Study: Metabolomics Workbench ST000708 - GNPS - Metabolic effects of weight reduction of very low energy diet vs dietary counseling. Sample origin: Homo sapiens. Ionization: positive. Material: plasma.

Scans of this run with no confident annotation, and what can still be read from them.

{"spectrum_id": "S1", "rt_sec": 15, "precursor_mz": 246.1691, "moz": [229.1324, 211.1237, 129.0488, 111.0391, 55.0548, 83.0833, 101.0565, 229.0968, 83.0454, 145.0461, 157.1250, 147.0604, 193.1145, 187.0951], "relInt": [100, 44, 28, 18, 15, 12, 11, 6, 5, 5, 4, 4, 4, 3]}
Ion formula probably C12H24NO4+. This scan alone may not settle the call.

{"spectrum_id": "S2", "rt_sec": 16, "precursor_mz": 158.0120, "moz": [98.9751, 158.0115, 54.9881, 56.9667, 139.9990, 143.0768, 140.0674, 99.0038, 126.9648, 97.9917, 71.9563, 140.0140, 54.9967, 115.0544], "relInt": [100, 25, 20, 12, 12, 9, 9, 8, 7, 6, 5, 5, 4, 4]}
Likely inorganic or metal-containing ion. Estimated probability 0.80.

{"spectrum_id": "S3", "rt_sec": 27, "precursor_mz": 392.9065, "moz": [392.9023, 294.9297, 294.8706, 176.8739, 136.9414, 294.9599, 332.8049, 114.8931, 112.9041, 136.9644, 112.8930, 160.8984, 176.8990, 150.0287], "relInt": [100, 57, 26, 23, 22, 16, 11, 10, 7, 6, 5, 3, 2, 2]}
Likely inorganic or metal-containing ion. Estimated probability 0.80.

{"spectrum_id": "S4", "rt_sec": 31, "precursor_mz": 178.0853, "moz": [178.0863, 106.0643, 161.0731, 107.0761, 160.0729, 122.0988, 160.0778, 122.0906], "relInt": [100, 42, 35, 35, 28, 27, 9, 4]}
C10H12NO2+; most likely C10H11NO2 as [M+H]+. No structure assigned.

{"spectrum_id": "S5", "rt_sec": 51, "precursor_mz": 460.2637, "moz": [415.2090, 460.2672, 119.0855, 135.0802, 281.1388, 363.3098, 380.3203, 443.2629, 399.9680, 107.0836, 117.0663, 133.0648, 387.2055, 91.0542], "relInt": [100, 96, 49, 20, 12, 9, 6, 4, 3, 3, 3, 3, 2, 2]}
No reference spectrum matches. Candidate ion formulas, none certain: C21H38N3O8+ 0.15. Small ions: 119.0855 C9H11+.

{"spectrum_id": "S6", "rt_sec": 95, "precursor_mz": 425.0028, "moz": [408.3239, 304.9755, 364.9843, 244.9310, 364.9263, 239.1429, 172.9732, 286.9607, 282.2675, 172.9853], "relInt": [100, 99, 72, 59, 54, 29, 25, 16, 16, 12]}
Likely inorganic or metal-containing ion. Estimated probability 0.65.

{"spectrum_id": "S7", "rt_sec": 101, "precursor_mz": 304.2494, "moz": [199.1680, 111.1170, 113.0595, 69.0720, 287.2216, 304.2478, 287.1497, 262.9814, 183.9505, 55.0580, 269.1661, 175.0149, 98.9771, 237.2216], "relInt": [100, 69, 39, 36, 35, 30, 11, 8, 7, 5, 4, 4, 4, 3], "ann": ["C12H23O2+", "C8H15+", "C6H9O2+", "", "C16H31O4+ (NH3 lost)", "precursor", "", "", "", "", "", "", "", ""]}
Likely 2,2,4-Trimethyl-1,3-pentadienol diisobutyrate, CC(C)C(=O)OCC(C)(C)C(OC(=O)C(C)C)C(C)C (C16H30O4, [M+NH4]+). Estimated probability 0.86.
Ranked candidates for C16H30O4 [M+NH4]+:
  2,2,4-Trimethyl-1,3-pentadienol diisobutyrate, CC(C)C(=O)OCC(C)(C)C(OC(=O)C(C)C)C(C)C 0.86
  none of these 0.14

{"spectrum_id": "S8", "rt_sec": 122, "precursor_mz": 511.3860, "moz": [184.0729, 493.3463, 185.0755, 104.1071, 124.9997, 328.2929, 105.1109, 509.7285, 86.0977, 434.2743], "relInt": [100, 55, 30, 22, 6, 6, 6, 4, 4, 3], "ann": ["C5H15NO4P+", "", "", "C5H14NO+", "C2H6O4P+", "", "", "", "", ""]}
C25H56N2O6P+; most likely C25H52NO6P as [M+NH4]+. No structure assigned. Estimated probability 0.75.

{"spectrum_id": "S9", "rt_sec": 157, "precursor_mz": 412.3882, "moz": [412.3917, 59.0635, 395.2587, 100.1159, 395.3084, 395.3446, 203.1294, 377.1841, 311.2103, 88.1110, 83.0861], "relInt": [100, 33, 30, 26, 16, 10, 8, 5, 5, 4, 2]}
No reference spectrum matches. No formula scored well. Small ions: 88.1110 C5H14N+, 83.0861 C6H11+.

{"spectrum_id": "S10", "rt_sec": 158, "precursor_mz": 758.5594, "moz": [758.5624, 283.2636, 741.5111, 184.0718, 741.5537, 281.0422, 89.0595], "relInt": [100, 27, 12, 5, 1, 1, 1], "ann": ["precursor", "C18H35O2+", "", "C9H12O4+•", "", "", ""]}
Likely CCCCCCCCCCCCCCCC(=O)OCCOCCOCCOCCOCCOCCOCCOCCOCCOCCOCCO or a close isomer (C38H76O13, [M+NH4]+). Estimated probability 0.71.
Ranked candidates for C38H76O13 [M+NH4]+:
  CCCCCCCCCCCCCCCC(=O)OCCOCCOCCOCCOCCOCCOCCOCCOCCOCCOCCO 0.71
  none of these 0.29

{"spectrum_id": "S11", "rt_sec": 160, "precursor_mz": 670.5076, "moz": [670.5074, 283.2620, 653.4752, 659.2741, 653.5049, 597.2352, 133.0868, 653.2937], "relInt": [100, 57, 11, 6, 3, 3, 2, 2], "ann": ["precursor", "C18H35O2+", "", "", "", "", "", ""]}
Ion formula probably C34H72NO11+. The call may need more than this one scan. Estimated probability 0.55.
Ranked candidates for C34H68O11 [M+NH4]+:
  C=COCCOCCOCCOCCOCCOCCOCCOCCOCCOCCOCCCCCCCCCCCC 0.12
  none of these 0.88

{"spectrum_id": "S12", "rt_sec": 162, "precursor_mz": 299.3055, "moz": [282.2777, 187.0014, 130.9372, 265.2532, 247.2412, 243.0639, 69.0719, 96.9519, 299.3045, 121.0988, 57.0712, 135.1166, 83.0850, 55.0563], "relInt": [100, 15, 13, 10, 9, 7, 3, 3, 3, 3, 3, 2, 2, 2], "ann": ["C18H36NO+ (NH3 lost)", "", "", "", "", "", "", "", "precursor", "", "", "", "", ""]}
Ion formula probably C18H39N2O+. Estimated probability 0.70.
Ranked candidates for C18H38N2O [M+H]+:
  N-(2-aminoethyl)hexadecanamide, CCCCCCCCCCCCCCCC(=O)NCCN 0.25
  CCCCCCCCCCCCCCC(=O)NCCCN (in silico) 0.07
  none of these 0.68

{"spectrum_id": "S13", "rt_sec": 197, "precursor_mz": 408.3115, "moz": [149.0225, 391.2833, 408.3136, 250.1780, 221.1750, 167.0334, 266.1721, 178.1174, 94.0275, 261.1487, 71.0914, 81.0193, 279.1570, 362.2982], "relInt": [100, 68, 48, 38, 29, 15, 10, 6, 6, 6, 5, 5, 4, 4], "ann": ["C8H5O3+", "C24H39O4+ (NH3 lost)", "precursor", "", "C11H25O4+", "C8H7O4+", "", "", "", "", "", "", "C16H23O4+", ""]}
C24H42NO4+; most likely C24H38O4 as [M+NH4]+. No structure assigned. Estimated probability 0.86.
Ranked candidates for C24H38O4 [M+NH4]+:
  Bis(2-ethylhexyl) terephthalate, CCCCC(CC)COC(=O)c1ccc(C(=O)OCC(CC)CCCC)cc1 0.30
  bis(2-ethylhexyl) benzene-1,3-dicarboxylate, CCCCC(CC)COC(=O)c1cccc(C(=O)OCC(CC)CCCC)c1 0.09
  dioctyl benzene-1,4-dicarboxylate, CCCCCCCCOC(=O)c1ccc(C(=O)OCCCCCCCC)cc1 0.06
  bis(6-methylheptyl) benzene-1,3-dicarboxylate, CC(C)CCCCCOC(=O)c1cccc(C(=O)OCCCCCC(C)C)c1 0.04
  dioctyl benzene-1,3-dicarboxylate, CCCCCCCCOC(=O)c1cccc(C(=O)OCCCCCCCC)c1 0.04
  none of these 0.47

{"spectrum_id": "S14", "rt_sec": 219, "precursor_mz": 654.5139, "moz": [654.5118, 311.2937, 637.4849, 637.3052, 133.0858], "relInt": [100, 66, 18, 4, 1], "ann": ["precursor", "C20H39O2+", "C34H69O10+ (NH3 lost)", "", ""]}
Tentatively CCCCCCCCCCCCCCCCCC(=O)OCCOCCOCCOCCOCCOCCOCCOCCO or a related isomer (C34H68O10, [M+NH4]+). Class: Fatty Acyls. Estimated probability 0.70.
Ranked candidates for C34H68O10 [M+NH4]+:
  CCCCCCCCCCCCCCCCCC(=O)OCCOCCOCCOCCOCCOCCOCCOCCO 0.70
  CC(C)CCCCCCCCCCCCCCC(=O)OCCOCCOCCOCCOCCOCCOCCOCCO 0.05
  none of these 0.25

{"spectrum_id": "S15", "rt_sec": 226, "precursor_mz": 610.4859, "moz": [610.4877, 311.2924, 593.4611, 593.4955, 221.0804, 355.0656, 593.4307, 491.4158, 490.2673, 355.0763, 133.0896, 266.9897, 281.0406], "relInt": [100, 80, 17, 7, 5, 4, 4, 3, 3, 3, 3, 2, 2], "ann": ["precursor", "C20H39O2+", "C32H65O9+ (NH3 lost)", "", "C12H13O4+", "", "", "", "", "", "", "", ""]}
C32H68NO9+; most likely C32H64O9 as [M+NH4]+. No structure assigned. This scan alone may not settle the call. Estimated probability 0.86.
Ranked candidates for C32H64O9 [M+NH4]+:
  CCCCCCCCCCCCCCCCCC(=O)OCCOCCOCCOCCOCCOCCOCCO 0.46
  none of these 0.54

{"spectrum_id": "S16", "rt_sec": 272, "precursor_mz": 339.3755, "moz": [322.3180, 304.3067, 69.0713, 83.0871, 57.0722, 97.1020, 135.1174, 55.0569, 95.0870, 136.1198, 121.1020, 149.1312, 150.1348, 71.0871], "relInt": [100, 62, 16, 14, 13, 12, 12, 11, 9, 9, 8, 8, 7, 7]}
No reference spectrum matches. No formula scored well. Small ions: 135.1174 C10H15+.

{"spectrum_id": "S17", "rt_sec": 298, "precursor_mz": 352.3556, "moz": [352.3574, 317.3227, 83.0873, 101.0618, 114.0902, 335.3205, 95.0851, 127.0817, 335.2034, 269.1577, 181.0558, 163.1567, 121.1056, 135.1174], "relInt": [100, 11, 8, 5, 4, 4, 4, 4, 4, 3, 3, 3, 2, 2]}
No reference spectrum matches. No formula scored well. Small ions: 135.1174 C10H15+, 95.0851 C7H11+.

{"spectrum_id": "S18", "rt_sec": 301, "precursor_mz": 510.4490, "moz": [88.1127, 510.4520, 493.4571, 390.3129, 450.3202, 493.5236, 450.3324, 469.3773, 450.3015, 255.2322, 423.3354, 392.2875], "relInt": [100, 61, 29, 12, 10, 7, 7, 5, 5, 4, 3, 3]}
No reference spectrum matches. Candidate ion formulas, none certain: C31H60NO4+ 0.31. Small ions: 88.1127 C5H14N+.

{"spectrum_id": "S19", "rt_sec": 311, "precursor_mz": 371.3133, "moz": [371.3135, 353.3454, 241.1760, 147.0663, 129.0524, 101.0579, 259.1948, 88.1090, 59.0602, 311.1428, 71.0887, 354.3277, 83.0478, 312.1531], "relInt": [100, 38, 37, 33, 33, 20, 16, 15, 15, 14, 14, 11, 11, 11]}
The ion is C22H43O4+. This scan alone may not settle the call.

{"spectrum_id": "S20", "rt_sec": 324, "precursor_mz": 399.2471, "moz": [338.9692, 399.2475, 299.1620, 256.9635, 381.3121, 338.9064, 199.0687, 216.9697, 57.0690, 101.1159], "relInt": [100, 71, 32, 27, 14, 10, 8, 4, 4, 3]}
Ion formula probably C18H40O7P+. This scan alone may not settle the call.

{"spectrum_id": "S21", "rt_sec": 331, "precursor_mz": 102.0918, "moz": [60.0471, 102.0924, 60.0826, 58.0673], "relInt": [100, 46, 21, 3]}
Ion formula probably C5H12NO+. Much of the strong signal is not assigned to this ion.

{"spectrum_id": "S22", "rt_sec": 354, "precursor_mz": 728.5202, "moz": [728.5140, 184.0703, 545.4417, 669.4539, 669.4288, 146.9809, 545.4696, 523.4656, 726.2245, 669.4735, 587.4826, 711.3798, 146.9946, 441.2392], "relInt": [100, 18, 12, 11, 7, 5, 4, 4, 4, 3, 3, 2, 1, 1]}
Ion formula probably C38H76NNaO8P+.

{"spectrum_id": "S23", "rt_sec": 367, "precursor_mz": 728.5554, "moz": [728.5548, 184.0721, 717.5897, 680.4933, 556.5049, 718.5857, 587.4967, 726.2333, 534.5226, 466.3165, 502.3278, 718.6254], "relInt": [100, 21, 11, 4, 2, 2, 2, 1, 1, 1, 1, 1], "ann": ["precursor", "C5H15NO4P+", "", "", "", "", "", "", "C35H68NO2+", "", "", ""]}
Ion formula probably C41H79NO7P+. Estimated probability 0.70.

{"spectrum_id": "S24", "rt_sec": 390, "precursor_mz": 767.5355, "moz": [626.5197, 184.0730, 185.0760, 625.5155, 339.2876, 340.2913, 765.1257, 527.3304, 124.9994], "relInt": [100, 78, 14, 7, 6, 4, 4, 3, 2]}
Ion formula probably C43H77NO8P+. What was isolated is the M+1 isotope of that ion. Estimated probability 0.84.

{"spectrum_id": "S25", "rt_sec": 396, "precursor_mz": 749.5474, "moz": [386.2752, 385.2711, 364.2603, 608.5083, 365.2639, 731.5076, 509.2841, 508.2828, 607.5063, 279.2672, 266.2849, 280.2721], "relInt": [100, 75, 43, 40, 31, 8, 5, 4, 3, 3, 3, 2], "ann": ["", "", "C22H36O4+•", "", "", "", "", "", "", "", "", ""]}
Ion formula probably C44H78O7P+. Another ion of the same compound would help confirm this. Estimated probability 0.57.

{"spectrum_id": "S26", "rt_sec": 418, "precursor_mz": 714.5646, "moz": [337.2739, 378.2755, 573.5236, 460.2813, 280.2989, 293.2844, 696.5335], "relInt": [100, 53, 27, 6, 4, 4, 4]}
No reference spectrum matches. Candidate ion formulas, none certain: C44H76NO6+ 0.71. Under C44H76NO6+: assigned ions: 573.5236 C38H69O3+, 337.2739 C21H37O3+, 280.2989 C19H38N+.

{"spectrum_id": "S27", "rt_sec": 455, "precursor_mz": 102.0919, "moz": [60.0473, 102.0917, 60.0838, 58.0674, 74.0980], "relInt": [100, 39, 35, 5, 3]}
Ion formula probably C5H12NO+.

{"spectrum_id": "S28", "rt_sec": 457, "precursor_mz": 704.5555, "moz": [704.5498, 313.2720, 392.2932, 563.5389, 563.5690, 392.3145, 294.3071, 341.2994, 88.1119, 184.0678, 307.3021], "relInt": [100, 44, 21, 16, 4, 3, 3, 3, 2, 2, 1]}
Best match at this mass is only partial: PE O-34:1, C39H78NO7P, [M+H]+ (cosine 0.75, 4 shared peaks). No formula scored well. Neutral losses: C2H8NO4P to 563.5389. Small ions: 88.1119 C5H14N+.

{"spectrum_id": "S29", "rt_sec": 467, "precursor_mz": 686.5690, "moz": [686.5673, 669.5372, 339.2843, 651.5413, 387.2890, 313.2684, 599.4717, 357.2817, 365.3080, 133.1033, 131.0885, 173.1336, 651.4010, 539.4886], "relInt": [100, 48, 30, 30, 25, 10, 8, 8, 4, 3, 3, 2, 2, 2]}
Ion formula probably C43H76NO5+. This scan alone may not settle the call.
